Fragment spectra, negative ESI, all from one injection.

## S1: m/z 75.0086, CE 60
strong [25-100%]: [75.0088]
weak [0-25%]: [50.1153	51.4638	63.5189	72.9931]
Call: Composition C2H3O3-; not identified further. A better scan would help confirm this. It comes off at 852 s.

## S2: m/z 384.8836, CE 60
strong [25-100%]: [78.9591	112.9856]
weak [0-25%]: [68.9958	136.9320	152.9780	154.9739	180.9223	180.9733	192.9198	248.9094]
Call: Reads as inorganic or metal-containing ion. Estimated probability 0.80. The spectrum may be mixed. It comes off at 577 s.

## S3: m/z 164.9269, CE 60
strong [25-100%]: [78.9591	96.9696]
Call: Reads as inorganic or metal-containing ion. Estimated probability 0.80. The spectrum may be mixed. It comes off at 580 s.

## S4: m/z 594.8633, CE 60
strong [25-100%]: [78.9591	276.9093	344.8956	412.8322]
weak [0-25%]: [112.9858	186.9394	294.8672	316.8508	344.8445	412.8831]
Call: Reads as inorganic or metal-containing ion. Estimated probability 0.65. It comes off at 741 s.

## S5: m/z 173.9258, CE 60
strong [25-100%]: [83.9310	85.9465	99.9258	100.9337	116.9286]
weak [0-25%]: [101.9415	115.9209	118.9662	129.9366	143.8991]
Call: Reads as inorganic or metal-containing ion. Estimated probability 0.80. It comes off at 623 s.

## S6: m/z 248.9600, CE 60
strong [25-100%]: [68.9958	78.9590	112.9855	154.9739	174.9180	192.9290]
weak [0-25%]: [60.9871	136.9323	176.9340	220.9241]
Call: Composition C4F6NaO4-; not identified further. Another ion of the same compound would help confirm this. Some main peaks are unassigned, so the spectrum may be mixed. It comes off at 867 s.

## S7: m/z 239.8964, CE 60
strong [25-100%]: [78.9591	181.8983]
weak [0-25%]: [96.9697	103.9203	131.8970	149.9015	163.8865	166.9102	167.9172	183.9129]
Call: Reads as inorganic or metal-containing ion. Estimated probability 0.80. The spectrum may be mixed. It comes off at 898 s.

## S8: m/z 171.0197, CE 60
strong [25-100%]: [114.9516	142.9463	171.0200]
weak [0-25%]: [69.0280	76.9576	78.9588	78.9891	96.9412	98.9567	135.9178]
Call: Reads as inorganic or metal-containing ion. Estimated probability 0.80. The spectrum may be mixed. It comes off at 840 s.

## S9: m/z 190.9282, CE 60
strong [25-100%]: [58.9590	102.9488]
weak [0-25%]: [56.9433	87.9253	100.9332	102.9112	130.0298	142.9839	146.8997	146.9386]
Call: Reads as inorganic or metal-containing ion. Estimated probability 0.80. It comes off at 577 s.

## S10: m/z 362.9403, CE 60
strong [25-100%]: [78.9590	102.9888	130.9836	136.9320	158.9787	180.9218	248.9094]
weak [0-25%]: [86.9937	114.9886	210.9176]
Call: Reads as inorganic or metal-containing ion. Estimated probability 0.80. It comes off at 768 s.

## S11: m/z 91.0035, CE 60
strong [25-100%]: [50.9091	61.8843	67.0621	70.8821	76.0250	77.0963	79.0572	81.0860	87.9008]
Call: Best ion formula, uncertain: C2H3O4-. Some main peaks are unassigned, so the spectrum may be mixed. It comes off at 870 s.

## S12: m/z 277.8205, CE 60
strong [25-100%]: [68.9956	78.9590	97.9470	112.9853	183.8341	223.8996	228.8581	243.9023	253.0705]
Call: Reads as inorganic or metal-containing ion. Estimated probability 0.65. It comes off at 797 s.

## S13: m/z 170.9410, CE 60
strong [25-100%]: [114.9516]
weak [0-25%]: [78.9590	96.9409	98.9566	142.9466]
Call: Reads as inorganic or metal-containing ion. Estimated probability 0.65. The spectrum may be mixed. It comes off at 872 s.

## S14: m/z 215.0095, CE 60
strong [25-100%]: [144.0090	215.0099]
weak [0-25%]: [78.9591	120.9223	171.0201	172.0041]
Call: Best ion formula, uncertain: C10H3N2O4-. This spectrum alone may not be enough to confirm it. Estimated probability 0.71. It comes off at 629 s.
Ranked candidates for C10H4N2O4 [M-H]-: pyrrolo[3,4-f]isoindole-1,3,5,7-tetrone, O=c1[nH]c(=O)c2cc3c(=O)[nH]c(=O)c3cc12: 29%; pyrrolo[3,4-e]isoindole-1,3,6,8-tetrone, O=c1[nH]c(=O)c2c1ccc1c(=O)[nH]c(=O)c12: 4%; something else: 67%

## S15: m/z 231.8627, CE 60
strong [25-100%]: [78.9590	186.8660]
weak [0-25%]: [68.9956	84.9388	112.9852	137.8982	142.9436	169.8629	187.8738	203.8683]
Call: Reads as inorganic or metal-containing ion. Estimated probability 0.80. It comes off at 863 s.

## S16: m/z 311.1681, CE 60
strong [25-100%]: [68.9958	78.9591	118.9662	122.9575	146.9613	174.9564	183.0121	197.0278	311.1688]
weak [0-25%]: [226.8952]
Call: Best ion formula, uncertain: C17H27O3S-. The spectrum may be mixed. It comes off at 794 s.

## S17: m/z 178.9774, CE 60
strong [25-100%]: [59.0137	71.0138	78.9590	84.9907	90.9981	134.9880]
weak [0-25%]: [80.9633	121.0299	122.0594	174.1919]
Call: Losses from the precursor: CO2 to 134.9880. It comes off at 892 s.

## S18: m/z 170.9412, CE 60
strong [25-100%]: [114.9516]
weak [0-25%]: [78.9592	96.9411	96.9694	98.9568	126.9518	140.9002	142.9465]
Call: Reads as inorganic or metal-containing ion. Estimated probability 0.80. It comes off at 816 s.

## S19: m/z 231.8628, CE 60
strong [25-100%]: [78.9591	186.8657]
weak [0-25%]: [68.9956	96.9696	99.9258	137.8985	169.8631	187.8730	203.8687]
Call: Reads as inorganic or metal-containing ion. Estimated probability 0.80. It comes off at 815 s.

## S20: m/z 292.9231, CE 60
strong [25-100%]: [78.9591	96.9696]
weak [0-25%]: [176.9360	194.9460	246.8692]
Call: Reads as inorganic or metal-containing ion. Estimated probability 0.80. It comes off at 893 s.

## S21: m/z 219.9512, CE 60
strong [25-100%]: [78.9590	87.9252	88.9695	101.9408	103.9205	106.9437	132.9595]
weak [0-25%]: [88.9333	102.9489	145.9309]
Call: Reads as inorganic or metal-containing ion. Estimated probability 0.65. It comes off at 825 s.

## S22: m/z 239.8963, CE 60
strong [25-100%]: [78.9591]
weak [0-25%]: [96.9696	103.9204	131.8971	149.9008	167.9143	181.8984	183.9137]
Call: Reads as inorganic or metal-containing ion. Estimated probability 0.80. It comes off at 807 s.

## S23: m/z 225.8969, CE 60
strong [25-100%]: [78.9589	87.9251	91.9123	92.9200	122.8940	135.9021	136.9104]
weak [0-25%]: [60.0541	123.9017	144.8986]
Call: Reads as inorganic or metal-containing ion. Estimated probability 0.80. It comes off at 889 s.

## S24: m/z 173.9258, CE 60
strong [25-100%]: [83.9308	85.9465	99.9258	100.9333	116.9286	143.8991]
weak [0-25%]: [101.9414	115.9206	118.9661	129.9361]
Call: Reads as inorganic or metal-containing ion. Estimated probability 0.80. It comes off at 724 s.

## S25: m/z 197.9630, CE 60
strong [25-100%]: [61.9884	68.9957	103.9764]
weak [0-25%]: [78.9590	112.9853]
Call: Likely salt cluster ion: C2NO5F3Na-. Estimated probability 0.97. It comes off at 588 s.

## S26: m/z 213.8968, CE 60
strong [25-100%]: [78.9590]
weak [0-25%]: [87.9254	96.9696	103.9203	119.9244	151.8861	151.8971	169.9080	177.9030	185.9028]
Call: Reads as inorganic or metal-containing ion. Estimated probability 0.80. It comes off at 852 s.

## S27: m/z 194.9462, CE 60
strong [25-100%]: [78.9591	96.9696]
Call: Reads as inorganic or metal-containing ion. Estimated probability 0.80. It comes off at 900 s.

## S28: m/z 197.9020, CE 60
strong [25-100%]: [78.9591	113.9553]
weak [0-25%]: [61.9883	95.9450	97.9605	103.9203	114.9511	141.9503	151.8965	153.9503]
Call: Reads as inorganic or metal-containing ion. Estimated probability 0.80. The spectrum may be mixed. It comes off at 872 s.

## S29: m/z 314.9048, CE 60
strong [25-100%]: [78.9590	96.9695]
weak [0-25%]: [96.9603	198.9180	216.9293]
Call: Reads as inorganic or metal-containing ion. Estimated probability 0.80. It comes off at 889 s.

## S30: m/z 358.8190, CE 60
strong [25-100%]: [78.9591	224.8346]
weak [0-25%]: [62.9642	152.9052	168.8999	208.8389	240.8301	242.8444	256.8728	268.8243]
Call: Reads as inorganic or metal-containing ion. Estimated probability 0.65. It comes off at 806 s.

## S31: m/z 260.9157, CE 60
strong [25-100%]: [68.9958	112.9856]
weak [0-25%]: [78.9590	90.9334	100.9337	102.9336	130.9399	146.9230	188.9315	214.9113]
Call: Reads as inorganic or metal-containing ion. Estimated probability 0.65. It comes off at 682 s.

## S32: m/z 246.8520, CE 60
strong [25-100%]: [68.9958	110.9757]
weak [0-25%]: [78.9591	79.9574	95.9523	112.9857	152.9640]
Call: Reads as inorganic or metal-containing ion. Estimated probability 0.80. The spectrum may be mixed. It comes off at 795 s.

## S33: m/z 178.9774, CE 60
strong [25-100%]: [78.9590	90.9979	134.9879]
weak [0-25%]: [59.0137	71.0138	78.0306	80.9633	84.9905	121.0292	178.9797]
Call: Losses from the precursor: CO2 to 134.9879. It comes off at 834 s.

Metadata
MS platform: Thermo Q Exactive Orbitrap
Study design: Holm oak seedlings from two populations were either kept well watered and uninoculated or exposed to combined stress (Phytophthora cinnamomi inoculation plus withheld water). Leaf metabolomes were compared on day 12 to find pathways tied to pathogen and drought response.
Material: salicylic acid, abscisic acid, jasmonic acid, hydroxytyrosol mix
Run type: standard
Method: negative mode
Sample: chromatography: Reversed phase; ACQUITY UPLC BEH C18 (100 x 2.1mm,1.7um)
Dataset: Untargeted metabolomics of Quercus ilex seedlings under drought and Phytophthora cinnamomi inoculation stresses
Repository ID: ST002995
